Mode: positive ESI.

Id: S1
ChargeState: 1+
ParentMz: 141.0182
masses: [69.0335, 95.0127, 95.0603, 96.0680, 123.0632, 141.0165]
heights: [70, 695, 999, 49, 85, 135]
Ion formula C6H5O4+; adduct and structure open. Possibly formed in the source. Retention time: 2.6 min.

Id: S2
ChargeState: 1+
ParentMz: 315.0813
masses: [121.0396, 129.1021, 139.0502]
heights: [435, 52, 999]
Tentative composition C12H15N2O8+. Retention time: 2.6 min.
Peak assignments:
  121.0396 = C6H5N2O+
  139.0502 = C6H7N2O2+

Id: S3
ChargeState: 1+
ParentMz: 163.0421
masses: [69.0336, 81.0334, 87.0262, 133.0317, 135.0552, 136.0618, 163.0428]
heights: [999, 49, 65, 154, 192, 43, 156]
Tentative composition C6H11O3S+. Retention time: 2.7 min.
Peak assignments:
  69.0336 = C4H5O+ loss of C2H6O2S
  81.0334 = C5H5O+ loss of CH6O2S
  87.0262 = C4H7S+ loss of C2H4O3
  133.0317 = C5H9O2S+ loss of CH2O
  163.0428 = precursor

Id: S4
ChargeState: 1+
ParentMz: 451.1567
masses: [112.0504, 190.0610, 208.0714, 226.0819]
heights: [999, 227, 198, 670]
[2M+H]+ of C9H11N3O4; best candidate, uncertain: Ancitabine, N=c1ccn2c(n1)OC1C(O)C(CO)OC12. Another ion of the same compound would help confirm this. Retention time: 2.7 min.
Peak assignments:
  112.0504 = C4H6N3O+
  190.0610 = C9H8N3O2+
  208.0714 = C9H10N3O3+
  226.0819 = C9H12N3O4+

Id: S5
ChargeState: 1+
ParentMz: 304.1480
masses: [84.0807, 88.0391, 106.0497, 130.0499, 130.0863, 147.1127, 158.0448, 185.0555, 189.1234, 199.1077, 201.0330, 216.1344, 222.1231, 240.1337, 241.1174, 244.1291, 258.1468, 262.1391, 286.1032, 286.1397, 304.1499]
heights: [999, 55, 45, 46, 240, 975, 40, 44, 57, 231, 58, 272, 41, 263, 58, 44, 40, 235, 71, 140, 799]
By mass alone: 147.1127 C6H15N2O2+, 130.0863 C6H12NO2+, 88.0391 C3H6NO2+, 84.0807 C5H10N+. Retention time: 2.7 min.

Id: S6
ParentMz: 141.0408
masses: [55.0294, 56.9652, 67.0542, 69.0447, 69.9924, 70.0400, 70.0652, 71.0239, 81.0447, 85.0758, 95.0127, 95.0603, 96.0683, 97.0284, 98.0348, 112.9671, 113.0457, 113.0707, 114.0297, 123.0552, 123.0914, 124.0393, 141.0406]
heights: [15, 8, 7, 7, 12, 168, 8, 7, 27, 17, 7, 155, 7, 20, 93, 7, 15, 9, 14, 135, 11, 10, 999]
Ion formula C4H5N4O2+; adduct and structure open. Possibly formed in the source. Retention time: 2.7 min.

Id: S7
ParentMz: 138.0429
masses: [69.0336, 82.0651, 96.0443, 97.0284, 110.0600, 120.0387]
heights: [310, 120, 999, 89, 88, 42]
By mass alone: 97.0284 C5H5O2+, 96.0443 C5H6NO+, 69.0336 C4H5O+. Retention time: 2.9 min.

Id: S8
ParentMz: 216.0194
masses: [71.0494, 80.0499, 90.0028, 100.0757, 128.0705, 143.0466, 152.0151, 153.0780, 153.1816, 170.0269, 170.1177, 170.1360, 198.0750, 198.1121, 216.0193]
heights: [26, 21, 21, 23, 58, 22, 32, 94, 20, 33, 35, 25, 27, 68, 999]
By mass alone: 80.0499 C5H6N+. Retention time: 2.9 min.

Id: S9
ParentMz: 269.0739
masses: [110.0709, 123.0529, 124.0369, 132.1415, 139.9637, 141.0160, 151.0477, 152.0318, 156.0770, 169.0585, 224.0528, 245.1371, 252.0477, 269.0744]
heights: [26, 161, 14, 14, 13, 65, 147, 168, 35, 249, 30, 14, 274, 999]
Tentative composition C9H14N2NaO6+. Another ion of the same compound would help confirm this. Retention time: 3.0 min.
Peak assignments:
  123.0529 = C4H8N2NaO+
  124.0369 = C4H7NNaO2+
  141.0160 = C4H6NaO4+
  151.0477 = C5H8N2NaO2+
  152.0318 = C5H7NNaO3+
  169.0585 = C5H10N2NaO3+
  224.0528 = C8H11NNaO5+ loss of CH3NO
  252.0477 = C9H11NNaO6+ loss of NH3
  269.0744 = precursor

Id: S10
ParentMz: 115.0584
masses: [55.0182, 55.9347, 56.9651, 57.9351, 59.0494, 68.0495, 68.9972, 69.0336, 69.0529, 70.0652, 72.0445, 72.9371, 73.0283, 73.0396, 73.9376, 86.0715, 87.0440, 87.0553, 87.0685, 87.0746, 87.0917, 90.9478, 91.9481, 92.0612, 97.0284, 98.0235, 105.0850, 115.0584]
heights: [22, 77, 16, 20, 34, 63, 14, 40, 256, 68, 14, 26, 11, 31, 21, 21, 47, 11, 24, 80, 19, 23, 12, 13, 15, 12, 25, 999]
Tentative composition C5H8NO2+. What was isolated is the M+1 isotope of that ion. Retention time: 3.0 min.

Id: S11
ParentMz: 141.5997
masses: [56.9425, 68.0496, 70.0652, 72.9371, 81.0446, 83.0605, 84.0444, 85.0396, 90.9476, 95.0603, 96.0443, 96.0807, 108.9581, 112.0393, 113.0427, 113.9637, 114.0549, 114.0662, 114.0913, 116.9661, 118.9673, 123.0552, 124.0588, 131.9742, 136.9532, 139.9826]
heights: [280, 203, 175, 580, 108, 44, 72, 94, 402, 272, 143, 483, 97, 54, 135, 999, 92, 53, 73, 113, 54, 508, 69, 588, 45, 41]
Not annotated. Retention time: 3.0 min.

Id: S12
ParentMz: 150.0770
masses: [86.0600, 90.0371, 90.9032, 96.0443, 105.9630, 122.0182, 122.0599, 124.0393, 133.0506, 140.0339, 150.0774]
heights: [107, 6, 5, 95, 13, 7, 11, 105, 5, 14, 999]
Mass differences fit 3 H2O to 96.0443, CH2O2 + H2O to 86.0600. By mass alone: 122.0599 C7H8NO+, 96.0443 C5H6NO+, 86.0600 C4H8NO+. Retention time: 3.0 min.

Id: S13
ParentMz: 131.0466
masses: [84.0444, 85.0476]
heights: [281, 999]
Tentative composition C7H8NaO+. Another ion of the same compound would help confirm this. Much of the strong signal is not assigned to this ion. Retention time: 3.2 min.

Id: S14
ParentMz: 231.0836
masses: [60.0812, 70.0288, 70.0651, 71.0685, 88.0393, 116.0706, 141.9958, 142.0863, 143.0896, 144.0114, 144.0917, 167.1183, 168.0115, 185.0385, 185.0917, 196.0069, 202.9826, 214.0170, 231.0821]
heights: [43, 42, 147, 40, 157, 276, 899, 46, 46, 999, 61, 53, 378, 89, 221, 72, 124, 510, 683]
By mass alone: 88.0393 C3H6NO2+, 70.0651 C4H8N+. Retention time: 3.3 min.

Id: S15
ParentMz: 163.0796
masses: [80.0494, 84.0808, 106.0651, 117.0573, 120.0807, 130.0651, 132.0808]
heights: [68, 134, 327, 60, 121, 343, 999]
Not annotated. Retention time: 3.3 min.

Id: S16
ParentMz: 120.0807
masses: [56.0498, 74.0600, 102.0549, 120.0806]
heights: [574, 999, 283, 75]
Ion formula C8H10N+; adduct and structure open. Much of the strong signal is not assigned to this ion. Retention time: 3.3 min.

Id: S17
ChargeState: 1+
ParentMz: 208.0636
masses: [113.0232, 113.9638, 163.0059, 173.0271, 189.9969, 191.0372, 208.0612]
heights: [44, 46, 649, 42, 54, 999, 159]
Tentative composition C7H14NO4S+. Another ion of the same compound would help confirm this. Retention time: 3.5 min.
Peak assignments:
  113.0232 = C5H5O3+ loss of C2H9NOS
  163.0059 = C5H7O4S+ loss of C2H7N
  173.0271 = C7H9O3S+ loss of H2O + NH3
  191.0372 = C7H11O4S+ loss of NH3

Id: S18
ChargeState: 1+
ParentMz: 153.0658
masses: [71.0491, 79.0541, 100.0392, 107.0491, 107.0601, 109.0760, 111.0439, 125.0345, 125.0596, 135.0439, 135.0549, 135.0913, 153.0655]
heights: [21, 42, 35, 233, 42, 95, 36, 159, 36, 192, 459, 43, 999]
Ion C7H9N2O2+, likely [M+H]+ of C7H8N2O2; structure open. Retention time: 3.5 min.
Peak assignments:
  71.0491 = C4H7O+ loss of C3H2N2O
  79.0541 = C6H7+ loss of CH2N2O2
  100.0392 = C4H6NO2+ loss of C3H3N
  107.0601 = C6H7N2+ loss of CH2O2
  109.0760 = C6H9N2+ loss of CO2
  111.0439 = C6H7O2+ loss of CH2N2
  125.0345 = C5H5N2O2+ loss of C2H4
  135.0549 = C7H7N2O+ loss of H2O
  153.0655 = precursor

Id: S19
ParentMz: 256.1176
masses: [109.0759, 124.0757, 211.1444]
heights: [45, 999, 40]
Mass differences fit C5H8O4 to 124.0757. By mass alone: 124.0757 C7H10NO+. Candidate ion formulas, none certain: C12H18NO5+ 0.48. Retention time: 3.6 min.

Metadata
Species: Homo sapiens
Sample: method: LC-MS/MS positive, data-dependent MS2 setting IE1; material: urine; treatment: smokers
Title: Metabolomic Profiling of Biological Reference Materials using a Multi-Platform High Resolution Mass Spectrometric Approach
